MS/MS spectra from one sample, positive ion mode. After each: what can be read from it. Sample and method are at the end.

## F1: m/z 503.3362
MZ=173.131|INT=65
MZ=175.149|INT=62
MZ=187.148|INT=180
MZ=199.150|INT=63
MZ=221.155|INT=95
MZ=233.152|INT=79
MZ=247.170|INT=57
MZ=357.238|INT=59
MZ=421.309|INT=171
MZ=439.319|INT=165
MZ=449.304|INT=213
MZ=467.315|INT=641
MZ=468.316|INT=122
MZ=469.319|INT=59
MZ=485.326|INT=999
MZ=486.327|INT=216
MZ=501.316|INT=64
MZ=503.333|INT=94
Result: Ion C30H47O6+, likely [M+H]+ of C30H46O6; structure open. Likely class: Prenol lipids. Confidence 0.89. RT 345 s.
Peak assignments: 175.149 C13H19+ | 187.148 C14H19+ | 247.170 C16H23O2+ | 421.309 C29H41O2+ loss of CH6O4 | 439.319 C29H43O3+ loss of CH2O2 + H2O | 449.304 C30H41O3+ loss of 3 H2O | 467.315 C30H43O4+ loss of 2 H2O | 485.326 C30H45O5+ loss of H2O | 503.333 C30H47O6+ precursor

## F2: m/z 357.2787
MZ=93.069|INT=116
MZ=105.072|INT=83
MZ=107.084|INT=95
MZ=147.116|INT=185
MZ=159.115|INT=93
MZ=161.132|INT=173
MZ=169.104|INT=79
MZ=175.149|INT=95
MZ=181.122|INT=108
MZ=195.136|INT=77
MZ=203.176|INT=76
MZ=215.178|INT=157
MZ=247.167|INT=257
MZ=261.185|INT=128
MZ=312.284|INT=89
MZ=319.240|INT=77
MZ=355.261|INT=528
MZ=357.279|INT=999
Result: The ion is C24H37O2+. RT 345 s.

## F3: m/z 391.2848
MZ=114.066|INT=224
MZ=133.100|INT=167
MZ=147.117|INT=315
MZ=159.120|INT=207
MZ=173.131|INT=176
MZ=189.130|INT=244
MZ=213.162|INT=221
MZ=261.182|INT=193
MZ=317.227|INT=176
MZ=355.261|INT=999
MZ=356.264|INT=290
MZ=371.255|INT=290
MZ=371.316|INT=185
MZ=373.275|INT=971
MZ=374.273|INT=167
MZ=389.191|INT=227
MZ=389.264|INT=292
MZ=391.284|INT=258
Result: The ion is C24H39O4+. RT 345 s.

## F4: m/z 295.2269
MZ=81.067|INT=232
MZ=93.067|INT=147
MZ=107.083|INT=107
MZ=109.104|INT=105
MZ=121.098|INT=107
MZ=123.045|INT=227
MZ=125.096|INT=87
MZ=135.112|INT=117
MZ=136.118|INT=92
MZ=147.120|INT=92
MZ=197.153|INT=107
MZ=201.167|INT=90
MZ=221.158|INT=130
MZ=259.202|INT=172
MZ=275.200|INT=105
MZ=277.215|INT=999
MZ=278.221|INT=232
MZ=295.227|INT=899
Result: The ion is C18H31O3+. RT 346 s.

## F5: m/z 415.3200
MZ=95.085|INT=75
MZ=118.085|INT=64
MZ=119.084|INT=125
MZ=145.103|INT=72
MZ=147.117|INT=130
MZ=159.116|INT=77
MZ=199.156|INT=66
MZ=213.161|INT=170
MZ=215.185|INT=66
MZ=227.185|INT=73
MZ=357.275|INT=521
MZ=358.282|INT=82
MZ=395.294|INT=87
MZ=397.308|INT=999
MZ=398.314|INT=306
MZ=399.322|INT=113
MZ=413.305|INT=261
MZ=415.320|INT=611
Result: Ion C27H43O3+, likely [M+H]+ of C27H42O3; structure open. RT 346 s.

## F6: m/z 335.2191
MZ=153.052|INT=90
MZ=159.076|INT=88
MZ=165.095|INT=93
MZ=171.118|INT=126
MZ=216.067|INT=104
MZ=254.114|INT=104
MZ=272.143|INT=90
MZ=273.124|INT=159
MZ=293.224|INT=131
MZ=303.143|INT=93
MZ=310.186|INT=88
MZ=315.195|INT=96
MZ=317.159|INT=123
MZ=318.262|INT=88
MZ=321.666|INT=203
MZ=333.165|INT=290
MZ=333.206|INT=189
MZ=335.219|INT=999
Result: Ion formula probably C18H32NaO4+. A better scan would help confirm this. RT 347 s.

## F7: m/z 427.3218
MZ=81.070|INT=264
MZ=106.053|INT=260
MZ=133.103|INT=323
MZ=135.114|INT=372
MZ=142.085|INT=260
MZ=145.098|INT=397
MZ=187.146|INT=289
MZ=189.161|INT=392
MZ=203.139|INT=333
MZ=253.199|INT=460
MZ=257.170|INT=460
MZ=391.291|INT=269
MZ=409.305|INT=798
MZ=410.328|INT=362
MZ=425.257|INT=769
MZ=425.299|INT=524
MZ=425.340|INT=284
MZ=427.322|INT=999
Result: Ion formula probably C28H43O3+. May be an in-source fragment. Some main peaks are unassigned, so the spectrum may be mixed. RT 349 s.

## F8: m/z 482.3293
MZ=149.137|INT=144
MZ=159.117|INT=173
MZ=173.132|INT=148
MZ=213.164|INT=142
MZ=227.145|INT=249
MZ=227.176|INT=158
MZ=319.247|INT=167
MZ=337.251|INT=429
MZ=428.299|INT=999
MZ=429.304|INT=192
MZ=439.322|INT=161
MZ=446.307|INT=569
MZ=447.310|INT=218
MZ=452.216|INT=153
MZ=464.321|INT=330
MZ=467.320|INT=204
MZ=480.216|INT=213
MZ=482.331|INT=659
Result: [M+H]+ of C27H47NO4S; a weak lead is CSCCNC(=O)CCC(C)C1CCC2C3C(O)CC4CC(O)CCC4(C)C3CC(O)C12C or something close to it. Likely class: Steroids and steroid derivatives. Confidence 0.52. RT 349 s.
Chance of each structure for C27H47NO4S [M+H]+: 41% CSCCNC(=O)CCC(C)C1CCC2C3C(O)CC4CC(O)CCC4(C)C3CC(O)C12C | 12% CSCCNC(=O)CCC(C)C1CCC2C3C(O)C(O)C4CC(O)CCC4(C)C3CCC12C | 47% other
Peak assignments: 159.117 C12H15+ | 173.132 C13H17+ | 213.164 C16H21+ | 227.145 C13H23OS+ | 319.247 C21H35S+ | 428.299 C27H42NOS+ loss of 3 H2O | 439.322 C26H47O3S+ loss of HNCO | 446.307 C27H44NO2S+ loss of 2 H2O | 464.321 C27H46NO3S+ loss of H2O | 482.331 C27H48NO4S+ precursor

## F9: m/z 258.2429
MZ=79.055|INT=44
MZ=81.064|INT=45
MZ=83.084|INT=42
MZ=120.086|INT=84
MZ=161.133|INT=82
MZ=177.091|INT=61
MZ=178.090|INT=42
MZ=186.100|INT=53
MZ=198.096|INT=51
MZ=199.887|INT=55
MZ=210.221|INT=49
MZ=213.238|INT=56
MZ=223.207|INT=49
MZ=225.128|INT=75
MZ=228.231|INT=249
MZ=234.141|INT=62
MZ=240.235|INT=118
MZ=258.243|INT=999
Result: Ion formula probably C15H32NO2+. RT 351 s.

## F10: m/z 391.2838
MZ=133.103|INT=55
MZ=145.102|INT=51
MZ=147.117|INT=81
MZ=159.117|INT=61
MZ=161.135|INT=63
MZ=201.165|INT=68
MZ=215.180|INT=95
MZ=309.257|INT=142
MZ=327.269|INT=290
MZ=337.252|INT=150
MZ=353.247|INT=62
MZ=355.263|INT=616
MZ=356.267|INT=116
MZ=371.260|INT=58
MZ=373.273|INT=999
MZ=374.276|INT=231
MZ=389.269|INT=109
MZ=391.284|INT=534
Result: [M+H]+ of C24H38O4; best candidate, uncertain: 12-Ketolithocholic acid, CC(CCC(=O)O)C1CCC2C3CCC4CC(O)CCC4(C)C3CC(=O)C12C. Likely class: Steroids and steroid derivatives. Confidence 0.52. RT 352 s.
Chance of each structure for C24H38O4 [M+H]+: 52% 12-Ketolithocholic acid, CC(CCC(=O)O)C1CCC2C3CCC4CC(O)CCC4(C)C3CC(=O)C12C | 7% CC(CCC(=O)O)C1CCC2C3CCC4CCCCC4(C)C3C(=O)C(O)C12C | 4% 3beta-Hydroxy-11-oxo-5beta-cholan-24-oic Acid, CC(CCC(=O)O)C1CCC2C3CCC4CC(O)CCC4(C)C3C(=O)CC12C | 4% 3a,7k-chenodeoxy-cholic-acid, CC(CCC(=O)O)C1CCC2C3C(=O)CC4CC(O)CCC4(C)C3CCC12C | 4% 7beta-Hydroxy-12-oxo-5beta-cholan-24-oic Acid, CC(CCC(=O)O)C1CCC2C3C(O)CC4CCCCC4(C)C3CC(=O)C12C | 29% other
Peak assignments: 145.102 C11H13+ | 147.117 C11H15+ | 159.117 C12H15+ | 215.180 C16H23+ | 309.257 C23H33+ loss of CH6O4 | 327.269 C23H35O+ loss of CH2O2 + H2O | 337.252 C24H33O+ loss of 3 H2O | 355.263 C24H35O2+ loss of 2 H2O | 373.273 C24H37O3+ loss of H2O | 391.284 C24H39O4+ precursor

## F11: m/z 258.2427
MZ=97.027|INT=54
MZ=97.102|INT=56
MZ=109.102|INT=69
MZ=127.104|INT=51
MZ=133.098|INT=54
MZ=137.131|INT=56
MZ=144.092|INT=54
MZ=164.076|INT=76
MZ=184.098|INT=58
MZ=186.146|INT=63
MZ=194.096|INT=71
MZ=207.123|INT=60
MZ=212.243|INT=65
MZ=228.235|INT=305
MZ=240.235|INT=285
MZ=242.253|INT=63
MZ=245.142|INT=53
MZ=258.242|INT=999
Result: Ion formula probably C15H32NO2+. RT 353 s.

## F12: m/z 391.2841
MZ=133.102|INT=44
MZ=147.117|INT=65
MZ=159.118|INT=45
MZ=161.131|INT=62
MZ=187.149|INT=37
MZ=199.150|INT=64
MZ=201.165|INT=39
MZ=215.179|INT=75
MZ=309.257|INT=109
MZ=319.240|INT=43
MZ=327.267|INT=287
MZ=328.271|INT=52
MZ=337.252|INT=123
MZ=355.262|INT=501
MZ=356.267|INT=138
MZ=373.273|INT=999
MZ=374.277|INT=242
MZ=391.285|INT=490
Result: [M+H]+ of C24H38O4; best candidate, uncertain: 12-Ketolithocholic acid, CC(CCC(=O)O)C1CCC2C3CCC4CC(O)CCC4(C)C3CC(=O)C12C. Likely class: Steroids and steroid derivatives. Confidence 0.53. RT 353 s.
Chance of each structure for C24H38O4 [M+H]+: 53% 12-Ketolithocholic acid, CC(CCC(=O)O)C1CCC2C3CCC4CC(O)CCC4(C)C3CC(=O)C12C | 7% CC(CCC(=O)O)C1CCC2C3CCC4CCCCC4(C)C3C(=O)C(O)C12C | 4% 3beta-Hydroxy-11-oxo-5beta-cholan-24-oic Acid, CC(CCC(=O)O)C1CCC2C3CCC4CC(O)CCC4(C)C3C(=O)CC12C | 4% 3a,7k-chenodeoxy-cholic-acid, CC(CCC(=O)O)C1CCC2C3C(=O)CC4CC(O)CCC4(C)C3CCC12C | 4% 7beta-Hydroxy-12-oxo-5beta-cholan-24-oic Acid, CC(CCC(=O)O)C1CCC2C3C(O)CC4CCCCC4(C)C3CC(=O)C12C | 28% other
Peak assignments: 133.102 C10H13+ | 147.117 C11H15+ | 215.179 C16H23+ | 309.257 C23H33+ loss of CH6O4 | 327.267 C23H35O+ loss of CH2O2 + H2O | 337.252 C24H33O+ loss of 3 H2O | 355.262 C24H35O2+ loss of 2 H2O | 373.273 C24H37O3+ loss of H2O | 391.285 C24H39O4+ precursor

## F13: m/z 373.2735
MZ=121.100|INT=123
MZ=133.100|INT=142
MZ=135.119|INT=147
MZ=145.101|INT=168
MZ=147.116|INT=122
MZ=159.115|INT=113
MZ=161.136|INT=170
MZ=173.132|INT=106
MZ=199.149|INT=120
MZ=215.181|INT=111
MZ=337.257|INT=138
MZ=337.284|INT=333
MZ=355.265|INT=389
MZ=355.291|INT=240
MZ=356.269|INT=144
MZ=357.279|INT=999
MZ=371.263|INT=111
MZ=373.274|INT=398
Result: The ion is C24H37O3+. RT 354 s.

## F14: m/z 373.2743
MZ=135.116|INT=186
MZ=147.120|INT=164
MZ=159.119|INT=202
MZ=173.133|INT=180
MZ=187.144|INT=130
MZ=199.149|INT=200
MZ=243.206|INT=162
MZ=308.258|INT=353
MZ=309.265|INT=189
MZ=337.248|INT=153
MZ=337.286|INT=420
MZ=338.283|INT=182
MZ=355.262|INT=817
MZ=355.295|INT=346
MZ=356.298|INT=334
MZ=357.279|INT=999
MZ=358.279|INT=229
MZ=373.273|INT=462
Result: The ion is C24H37O3+. RT 355 s.

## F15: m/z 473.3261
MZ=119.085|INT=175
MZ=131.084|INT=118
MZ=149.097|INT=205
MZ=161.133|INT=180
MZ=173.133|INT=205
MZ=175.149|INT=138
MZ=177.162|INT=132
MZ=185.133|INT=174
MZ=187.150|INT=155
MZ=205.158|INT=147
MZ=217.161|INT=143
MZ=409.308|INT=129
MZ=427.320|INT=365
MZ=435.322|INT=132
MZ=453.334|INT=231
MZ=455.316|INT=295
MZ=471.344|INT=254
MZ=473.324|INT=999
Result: The ion is C29H45O5+. RT 356 s.

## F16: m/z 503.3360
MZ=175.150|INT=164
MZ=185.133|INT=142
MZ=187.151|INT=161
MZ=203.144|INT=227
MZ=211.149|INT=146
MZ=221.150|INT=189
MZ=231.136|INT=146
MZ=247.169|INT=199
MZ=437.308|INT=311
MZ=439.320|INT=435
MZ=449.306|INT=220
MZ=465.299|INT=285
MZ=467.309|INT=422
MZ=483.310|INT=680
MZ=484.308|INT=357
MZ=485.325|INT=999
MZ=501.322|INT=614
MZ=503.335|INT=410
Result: The ion is C30H47O6+. RT 356 s.

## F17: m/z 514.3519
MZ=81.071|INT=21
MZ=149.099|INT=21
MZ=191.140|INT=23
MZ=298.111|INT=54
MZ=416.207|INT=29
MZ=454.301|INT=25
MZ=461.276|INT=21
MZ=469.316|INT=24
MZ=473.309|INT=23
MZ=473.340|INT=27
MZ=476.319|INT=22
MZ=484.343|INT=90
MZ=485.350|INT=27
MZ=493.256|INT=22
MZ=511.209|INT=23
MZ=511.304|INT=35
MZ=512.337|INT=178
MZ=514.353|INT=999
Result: The ion is C31H48NO5+. This ion alone may not settle the call. RT 356 s.

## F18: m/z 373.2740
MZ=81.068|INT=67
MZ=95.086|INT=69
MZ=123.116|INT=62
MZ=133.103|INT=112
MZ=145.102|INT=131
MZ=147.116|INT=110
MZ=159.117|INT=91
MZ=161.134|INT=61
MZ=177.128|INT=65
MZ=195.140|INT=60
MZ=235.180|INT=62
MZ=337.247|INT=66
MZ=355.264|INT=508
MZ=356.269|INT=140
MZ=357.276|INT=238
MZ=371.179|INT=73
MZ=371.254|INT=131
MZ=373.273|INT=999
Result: The ion is C24H37O3+. RT 358 s.

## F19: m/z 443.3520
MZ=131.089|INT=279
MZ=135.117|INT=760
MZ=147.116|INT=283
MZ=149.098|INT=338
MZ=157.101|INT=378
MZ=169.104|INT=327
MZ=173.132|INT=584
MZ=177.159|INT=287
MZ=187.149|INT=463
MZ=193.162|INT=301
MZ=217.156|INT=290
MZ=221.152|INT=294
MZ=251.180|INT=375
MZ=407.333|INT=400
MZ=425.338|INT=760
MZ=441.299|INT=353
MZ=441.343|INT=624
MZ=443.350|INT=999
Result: The ion is C29H47O3+. RT 358 s.

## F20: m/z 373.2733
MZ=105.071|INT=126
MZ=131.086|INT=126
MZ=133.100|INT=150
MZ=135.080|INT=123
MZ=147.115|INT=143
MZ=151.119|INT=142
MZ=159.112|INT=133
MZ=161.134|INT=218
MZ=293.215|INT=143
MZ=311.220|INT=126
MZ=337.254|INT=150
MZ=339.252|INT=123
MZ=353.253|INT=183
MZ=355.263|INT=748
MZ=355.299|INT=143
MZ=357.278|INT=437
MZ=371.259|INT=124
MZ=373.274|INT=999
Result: The ion is C24H37O3+. RT 359 s.

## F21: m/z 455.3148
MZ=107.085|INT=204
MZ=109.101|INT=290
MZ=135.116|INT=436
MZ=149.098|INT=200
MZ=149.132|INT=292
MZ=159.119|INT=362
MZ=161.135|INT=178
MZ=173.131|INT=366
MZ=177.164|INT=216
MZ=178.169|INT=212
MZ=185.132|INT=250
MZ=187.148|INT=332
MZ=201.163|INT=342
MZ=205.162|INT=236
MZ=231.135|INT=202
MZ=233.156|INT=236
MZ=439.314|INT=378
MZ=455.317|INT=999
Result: Fragments with one fitting formula: 109.101 C8H13+, 107.085 C8H11+. RT 359 s.

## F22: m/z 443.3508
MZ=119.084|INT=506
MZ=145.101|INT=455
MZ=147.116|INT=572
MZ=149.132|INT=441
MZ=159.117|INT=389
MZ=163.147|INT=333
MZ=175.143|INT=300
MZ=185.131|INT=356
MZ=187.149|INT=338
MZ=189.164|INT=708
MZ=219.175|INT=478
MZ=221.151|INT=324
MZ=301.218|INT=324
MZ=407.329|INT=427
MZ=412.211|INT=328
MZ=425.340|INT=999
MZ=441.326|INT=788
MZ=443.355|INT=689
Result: Neutral losses: H2O to 425.340, 2 H2O to 407.329. Fragments with one fitting formula: 159.117 C12H15+, 149.132 C11H17+, 145.101 C11H13+. RT 359 s.

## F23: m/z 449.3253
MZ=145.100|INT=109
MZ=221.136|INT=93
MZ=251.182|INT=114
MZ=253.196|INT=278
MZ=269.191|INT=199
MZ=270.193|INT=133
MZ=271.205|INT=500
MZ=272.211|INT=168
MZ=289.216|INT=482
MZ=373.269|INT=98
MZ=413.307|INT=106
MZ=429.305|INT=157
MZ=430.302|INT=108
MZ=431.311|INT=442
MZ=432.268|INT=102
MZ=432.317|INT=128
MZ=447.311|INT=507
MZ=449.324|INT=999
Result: Unknown. RT 359 s.

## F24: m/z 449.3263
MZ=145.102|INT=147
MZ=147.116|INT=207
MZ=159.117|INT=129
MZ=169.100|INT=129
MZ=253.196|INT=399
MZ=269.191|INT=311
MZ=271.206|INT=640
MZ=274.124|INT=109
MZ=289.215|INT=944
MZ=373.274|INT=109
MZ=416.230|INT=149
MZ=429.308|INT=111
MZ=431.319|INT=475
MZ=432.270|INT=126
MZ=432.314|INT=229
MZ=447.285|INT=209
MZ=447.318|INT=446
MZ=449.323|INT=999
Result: Fragments with one fitting formula: 159.117 C12H15+, 147.116 C11H15+. RT 360 s.

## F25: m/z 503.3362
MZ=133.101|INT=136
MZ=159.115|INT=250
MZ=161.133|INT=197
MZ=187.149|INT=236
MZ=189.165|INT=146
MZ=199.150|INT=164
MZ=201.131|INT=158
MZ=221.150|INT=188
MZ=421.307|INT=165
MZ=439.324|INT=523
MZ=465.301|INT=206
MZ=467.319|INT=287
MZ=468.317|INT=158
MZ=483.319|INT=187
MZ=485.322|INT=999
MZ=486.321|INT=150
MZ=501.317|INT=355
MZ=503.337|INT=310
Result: Ion formula probably C30H47O6+. A better scan would help confirm this. RT 360 s.

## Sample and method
Sample origin: Mus musculus
Mass spectrometer: maXis
Extract: ethanol-water (9:1)
Health: no IgA
Strain: FVB
Time: 4 months
Material: feces
Method: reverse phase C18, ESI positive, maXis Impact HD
Antibiotics: none
Treatment: normal chow diet
Data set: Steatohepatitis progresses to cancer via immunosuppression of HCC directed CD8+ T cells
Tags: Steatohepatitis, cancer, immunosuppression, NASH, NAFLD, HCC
